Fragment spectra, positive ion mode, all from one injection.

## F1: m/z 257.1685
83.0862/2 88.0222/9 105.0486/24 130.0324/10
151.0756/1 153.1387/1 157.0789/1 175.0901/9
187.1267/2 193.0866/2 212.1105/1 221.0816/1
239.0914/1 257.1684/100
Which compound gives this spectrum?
Candidate ion formulas, none certain: C13H25N2OS+ (score 0.72, explains 73%). If right, neutral C13H24N2OS, [M+H]+. Under C13H25N2OS+: peaks explained: 212.1105 C11H18NOS+, 187.1267 C9H19N2S+, 175.0901 C7H15N2OS+, 153.1387 C9H17N2+, 130.0324 C5H8NOS+, 105.0486 C3H9N2S+, 88.0222 C3H6NS+, 83.0862 C6H11+. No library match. Eluted at 3.2 min.

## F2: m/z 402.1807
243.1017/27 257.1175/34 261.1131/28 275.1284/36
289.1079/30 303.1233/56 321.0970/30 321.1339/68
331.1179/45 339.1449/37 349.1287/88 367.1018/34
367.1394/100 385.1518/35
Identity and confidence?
Reads as metal adduct ion. Eluted at 3.3 min.

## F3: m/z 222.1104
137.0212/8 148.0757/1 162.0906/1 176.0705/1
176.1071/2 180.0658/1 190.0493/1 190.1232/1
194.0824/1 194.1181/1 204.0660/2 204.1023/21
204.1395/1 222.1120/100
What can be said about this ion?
Ion formula C10H17NNaO3+; adduct and structure open. This ion alone may not settle the call. Eluted at 3.3 min.

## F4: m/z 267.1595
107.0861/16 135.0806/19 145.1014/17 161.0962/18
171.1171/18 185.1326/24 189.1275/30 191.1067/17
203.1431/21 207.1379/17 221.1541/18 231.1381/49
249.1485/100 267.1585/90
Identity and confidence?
Precursor loses 2 H2O to 231.1381, CH2O2 to 221.1541, C2H4O2 to 207.1379, CH2O2 + H2O to 203.1431. Small ions: 145.1014 C11H13+, 107.0861 C8H11+. Formula: undetermined. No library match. Eluted at 3.3 min.

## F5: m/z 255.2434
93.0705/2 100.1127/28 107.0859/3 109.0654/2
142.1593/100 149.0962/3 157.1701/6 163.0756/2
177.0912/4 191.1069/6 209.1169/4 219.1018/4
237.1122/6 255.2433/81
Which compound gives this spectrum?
Small ions: 157.1701 C9H21N2+, 142.1593 C9H20N+, 100.1127 C6H14N+. Candidate ion formulas, none certain: C15H31N2O+ (score 0.41, explains 64%). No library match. Eluted at 3.4 min.

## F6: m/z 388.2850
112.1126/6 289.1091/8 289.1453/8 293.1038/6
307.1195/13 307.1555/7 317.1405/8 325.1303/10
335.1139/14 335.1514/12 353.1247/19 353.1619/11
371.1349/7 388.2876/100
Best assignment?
Small ions: 112.1126 C7H14N+. Formula: undetermined. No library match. Eluted at 3.4 min.

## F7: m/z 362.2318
86.0971/100[C5H12N+] 151.0755/3 163.0758/3 165.0910/4
189.0914/4[C12H13O2+] 203.1079/3 215.1073/3 217.1224/4
231.1381/16[C15H19O2+] 241.1227/4 259.1329/10[C16H19O3+] 277.1437/67[C16H21O4+ (loss of C5H11N)]
309.1336/4 362.2330/32[precursor]
What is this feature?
Tentative composition C21H32NO4+. This scan alone may not settle the call. Eluted at 3.4 min.

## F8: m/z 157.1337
75.0560/66[C2H7N2O+ (loss of C6H10)] 83.0862/22[C6H11+ (loss of C2H6N2O)] 95.0861/2 100.1126/13[C6H14N+ (loss of C2H3NO)]
140.1072/3[C8H14NO+ (loss of NH3)] 157.1338/100[precursor]
Best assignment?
Tentatively 1-cyclohexyl-3-methylurea, CNC(=O)NC1CCCCC1 (C8H16N2O, [M+H]+). Eluted at 3.5 min.
Structure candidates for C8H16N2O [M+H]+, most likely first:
- 1-cyclohexyl-3-methylurea, CNC(=O)NC1CCCCC1 (61%)
- something else (39%)

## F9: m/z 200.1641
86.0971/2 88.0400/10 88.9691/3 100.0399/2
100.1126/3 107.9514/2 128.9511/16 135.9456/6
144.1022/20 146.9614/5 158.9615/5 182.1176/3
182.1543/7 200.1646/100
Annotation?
Precursor loses H2O to 182.1543, C4H8 to 144.1022. Small ions: 100.1126 C6H14N+, 100.0399 C4H6NO2+, 88.0400 C3H6NO2+, 86.0971 C5H12N+. Formula: undetermined. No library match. Eluted at 3.5 min.

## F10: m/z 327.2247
81.0706/2[C6H9+] 88.0223/6 95.0863/4[C7H11+] 97.0654/2[C6H9O+]
99.0447/9[C5H7O2+] 105.0487/6 123.0809/4[C8H11O+] 132.1023/27[C6H14NO2+]
141.0913/14[C8H13O2+] 187.1268/5 200.0744/4 227.1231/3
263.1296/3 327.2262/100[precursor]
What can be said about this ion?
Likely formula C15H32N2O4 ([M+Na]+, ion C15H32N2NaO4+). This ion alone may not settle the call. Eluted at 3.5 min.

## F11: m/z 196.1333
86.0969/5[C5H12N+] 108.0810/7[C7H10N+ (loss of C4H8O2)] 112.0763/11[C6H10NO+ (loss of C5H8O)] 122.0606/8[C7H8NO+ (loss of C4H10O)]
124.0760/11[C7H10NO+ (loss of C4H8O)] 136.0758/21[C8H10NO+ (loss of C3H8O)] 150.0907/12 154.1229/6[C9H16NO+ (loss of C2H2O)]
164.0706/5 168.1019/9[C9H14NO2+ (loss of C2H4)] 168.1385/77[C10H18NO+ (loss of CO)] 178.0841/9
178.1223/24 196.1334/100[precursor]
Which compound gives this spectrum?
Ion formula C11H18NO2+; adduct and structure open. This scan alone may not settle the call. Eluted at 3.5 min.

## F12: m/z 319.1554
99.0446/30[C5H7O2+] 135.0804/24[C9H11O+] 136.0756/26 145.1015/27[C11H13+]
146.1181/24 164.0706/51 171.1171/26[C13H15+] 200.1653/31
213.1284/30[C15H17O+] 255.1387/32[C17H19O2+ (loss of CH2O2 + H2O)] 273.1503/33[C17H21O3+ (loss of CH2O2)] 301.1096/26
301.1453/36[C18H21O4+ (loss of H2O)] 319.1567/100[precursor]
Annotation?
Likely formula C18H22O5 ([M+H]+, ion C18H23O5+). Eluted at 3.7 min.

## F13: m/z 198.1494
83.0862/4[C6H11+] 91.0549/2 99.0447/51[C5H7O2+ (loss of C6H13N)] 100.1127/40[C6H14N+ (loss of C5H6O2)]
107.0861/1 109.1017/4[C8H13+ (loss of C3H7NO2)] 110.0970/5[C7H12N+ (loss of C4H8O2)] 137.0965/2
138.0912/3[C8H12NO+ (loss of C3H8O)] 152.1436/16[C10H18N+ (loss of CH2O2)] 154.1223/2 170.1543/4[C10H20NO+ (loss of CO)]
180.1385/55[C11H18NO+ (loss of H2O)] 198.1492/100[precursor]
Identity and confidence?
Tentative composition C11H20NO2+. This scan alone may not settle the call. Eluted at 3.7 min.

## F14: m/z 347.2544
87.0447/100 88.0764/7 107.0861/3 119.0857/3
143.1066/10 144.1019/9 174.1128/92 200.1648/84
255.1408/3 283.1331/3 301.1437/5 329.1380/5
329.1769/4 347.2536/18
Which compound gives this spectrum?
Candidate ion formulas, none certain: C17H35N2O5+ (score 0.52, explains 76%). If right, neutral C17H34N2O5, [M+H]+. Under C17H35N2O5+: fragments: 200.1648 C11H22NO2+, 174.1128 C8H16NO3+, 144.1019 C7H14NO2+, 143.1066 C8H15O2+, 88.0764 C4H10NO+, 87.0447 C4H7O2+. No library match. Eluted at 3.7 min.

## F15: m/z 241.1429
81.0706/30[C6H9+] 93.0705/27[C7H9+] 95.0862/13[C7H11+] 107.0860/19[C8H11+]
116.1074/96 121.1015/56[C9H13+] 139.1120/44[C9H15O+] 149.0964/18[C10H13O+ (loss of C3H8O3)]
163.1119/21[C11H15O+ (loss of C2H6O3)] 181.1223/13[C11H17O2+ (loss of C2H4O2)] 191.1068/14[C12H15O2+ (loss of CH6O2)] 203.1281/24[C10H19O4+ (loss of C3H2)]
223.1329/13[C13H19O3+ (loss of H2O)] 241.1435/100[precursor]
What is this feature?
Tentative composition C13H21O4+. Eluted at 3.8 min.
Structure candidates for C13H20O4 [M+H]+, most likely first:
- C#CCOC(=O)CCCCCCCCC(=O)O (in silico) (7%)
- bis(prop-2-enyl) heptanedioate, C=CCOC(=O)CCCCCC(=O)OCC=C (3%)
- something else (90%)

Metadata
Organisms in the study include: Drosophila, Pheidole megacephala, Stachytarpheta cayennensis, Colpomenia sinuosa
Instrument: Q Exactive
Extract: methanol (100%)
Material: seawater dissolved organic matter
Method: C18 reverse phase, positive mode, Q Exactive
Latitude and longitude as deposited: 21.64 N, 158.07 W
Data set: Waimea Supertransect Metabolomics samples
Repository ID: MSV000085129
